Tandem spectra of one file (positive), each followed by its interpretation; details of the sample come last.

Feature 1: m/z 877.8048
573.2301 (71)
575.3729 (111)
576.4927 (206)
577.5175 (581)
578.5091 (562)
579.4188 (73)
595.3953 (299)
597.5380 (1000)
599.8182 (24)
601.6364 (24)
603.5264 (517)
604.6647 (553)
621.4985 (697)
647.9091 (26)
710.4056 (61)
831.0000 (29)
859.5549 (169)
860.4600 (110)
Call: Best ion formula, uncertain: C55H106NO6+. What was isolated is the M+1 isotope of that ion. tR 29.3 min.

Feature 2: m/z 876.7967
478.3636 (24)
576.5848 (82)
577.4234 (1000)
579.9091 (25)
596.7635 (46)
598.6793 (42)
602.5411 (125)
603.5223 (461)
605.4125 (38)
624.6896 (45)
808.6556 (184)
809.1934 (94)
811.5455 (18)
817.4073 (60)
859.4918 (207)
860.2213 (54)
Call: Best ion formula, uncertain: C55H106NO6+. A better scan would help confirm this. Much of the strong signal is not assigned to this ion. tR 29.8 min.

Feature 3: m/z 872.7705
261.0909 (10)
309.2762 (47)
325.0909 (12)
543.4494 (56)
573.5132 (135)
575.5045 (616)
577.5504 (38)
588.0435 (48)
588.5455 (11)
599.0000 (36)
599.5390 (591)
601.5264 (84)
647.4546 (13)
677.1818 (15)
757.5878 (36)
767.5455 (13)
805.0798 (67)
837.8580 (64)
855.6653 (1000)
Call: The ion is C55H102NO6+. Likely class: Glycerolipids. tR 29.9 min.
Fragment ions: 599.5390: C40H71O3+; 575.5045: C37H67O4+; 573.5132: C34H69O6+; 309.2762: C20H37O2+

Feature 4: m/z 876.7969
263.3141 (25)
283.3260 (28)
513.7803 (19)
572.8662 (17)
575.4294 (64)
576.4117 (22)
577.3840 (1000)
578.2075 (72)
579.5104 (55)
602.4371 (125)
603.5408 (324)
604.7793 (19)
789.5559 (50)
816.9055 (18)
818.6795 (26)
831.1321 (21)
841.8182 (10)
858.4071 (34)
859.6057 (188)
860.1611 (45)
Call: Best ion formula, uncertain: C55H106NO6+. Much of the strong signal is not assigned to this ion. tR 30.2 min.

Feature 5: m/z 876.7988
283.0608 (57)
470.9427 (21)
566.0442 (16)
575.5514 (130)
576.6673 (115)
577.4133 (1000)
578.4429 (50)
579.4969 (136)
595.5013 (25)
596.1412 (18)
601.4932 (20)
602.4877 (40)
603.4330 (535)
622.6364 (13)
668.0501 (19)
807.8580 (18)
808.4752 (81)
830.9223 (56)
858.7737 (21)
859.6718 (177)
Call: Best ion formula, uncertain: C55H106NO6+. A better scan would help confirm this. Much of the strong signal is not assigned to this ion. tR 30.5 min.

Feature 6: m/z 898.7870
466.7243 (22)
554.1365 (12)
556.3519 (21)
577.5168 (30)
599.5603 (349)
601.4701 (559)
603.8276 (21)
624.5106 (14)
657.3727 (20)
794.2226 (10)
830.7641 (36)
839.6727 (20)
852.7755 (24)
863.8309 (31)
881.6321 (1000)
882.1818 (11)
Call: Best ion formula, uncertain: C57H104NO6+. Much of the strong signal is not assigned to this ion. tR 30.6 min.

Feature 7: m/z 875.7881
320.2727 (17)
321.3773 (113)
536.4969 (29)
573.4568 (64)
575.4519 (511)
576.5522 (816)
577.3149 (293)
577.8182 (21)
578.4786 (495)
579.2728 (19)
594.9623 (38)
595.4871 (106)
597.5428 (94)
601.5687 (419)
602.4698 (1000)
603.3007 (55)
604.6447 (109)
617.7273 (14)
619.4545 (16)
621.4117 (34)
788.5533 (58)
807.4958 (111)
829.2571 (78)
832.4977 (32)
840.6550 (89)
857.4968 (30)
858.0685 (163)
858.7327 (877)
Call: Best ion formula, uncertain: C55H104NO6+. What was isolated is the M+1 isotope of that ion. tR 30.7 min.

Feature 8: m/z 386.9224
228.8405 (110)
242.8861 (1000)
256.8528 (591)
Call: Reads as inorganic or metal-containing ion. A better scan would help confirm this. tR 31.3 min.

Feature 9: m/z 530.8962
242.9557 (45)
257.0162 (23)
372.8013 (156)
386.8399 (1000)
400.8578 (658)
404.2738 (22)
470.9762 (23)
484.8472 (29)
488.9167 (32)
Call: Reads as inorganic or metal-containing ion. tR 31.3 min.

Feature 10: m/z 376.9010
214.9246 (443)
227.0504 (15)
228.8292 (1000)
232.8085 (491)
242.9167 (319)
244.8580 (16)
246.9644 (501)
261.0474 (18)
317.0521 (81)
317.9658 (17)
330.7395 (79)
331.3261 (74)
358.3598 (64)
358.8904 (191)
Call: Reads as inorganic or metal-containing ion. tR 31.4 min.

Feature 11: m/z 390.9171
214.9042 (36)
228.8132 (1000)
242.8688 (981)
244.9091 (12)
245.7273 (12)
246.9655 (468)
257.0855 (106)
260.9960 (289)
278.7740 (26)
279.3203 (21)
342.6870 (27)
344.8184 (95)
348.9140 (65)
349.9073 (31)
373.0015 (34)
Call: Reads as inorganic or metal-containing ion. tR 31.5 min.

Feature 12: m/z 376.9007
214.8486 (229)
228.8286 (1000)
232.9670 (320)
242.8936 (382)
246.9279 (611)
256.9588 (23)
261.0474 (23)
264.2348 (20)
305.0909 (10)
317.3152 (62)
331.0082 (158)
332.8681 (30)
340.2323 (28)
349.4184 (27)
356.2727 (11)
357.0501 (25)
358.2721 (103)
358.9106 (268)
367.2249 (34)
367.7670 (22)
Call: Reads as inorganic or metal-containing ion. tR 31.5 min.

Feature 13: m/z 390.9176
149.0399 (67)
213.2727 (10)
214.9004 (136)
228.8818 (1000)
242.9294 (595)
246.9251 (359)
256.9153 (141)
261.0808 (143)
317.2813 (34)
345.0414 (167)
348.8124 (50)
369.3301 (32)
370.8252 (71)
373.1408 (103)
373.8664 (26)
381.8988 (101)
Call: Reads as inorganic or metal-containing ion. tR 31.6 min.

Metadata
Sample origin: Mus musculus
MS platform: LTQ-FT Thermo Scientific
Material: hepatocyte lipid droplets
Method: TG positive mode LC-MS, LTQ ion trap
Genotype: wild type
Treatment: fasted, normal chow diet
Project: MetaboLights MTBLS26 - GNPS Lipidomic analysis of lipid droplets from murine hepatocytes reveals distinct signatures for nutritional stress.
Tags: murine
